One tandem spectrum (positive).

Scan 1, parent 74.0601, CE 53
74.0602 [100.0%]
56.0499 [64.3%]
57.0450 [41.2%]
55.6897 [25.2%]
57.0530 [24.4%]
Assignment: Ion C3H8NO+, likely [M+H]+ of C3H7NO; structure open. The spectrum may be mixed. Retention time: 1908 s.

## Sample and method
Species: Mus musculus
Mass spectrometer: Thermo Q Exactive Orbitrap
Study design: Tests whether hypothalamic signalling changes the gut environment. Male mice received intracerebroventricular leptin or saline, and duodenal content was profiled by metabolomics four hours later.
Sample: time: 4 h after injection; treatment: vehicle (saline); material: duodenum intestinal content; chromatography: HILIC; Merck SeQuant ZIC-HILIC (150 x 2.1 mm, 5 µm); treatment group: Vehicle
Title: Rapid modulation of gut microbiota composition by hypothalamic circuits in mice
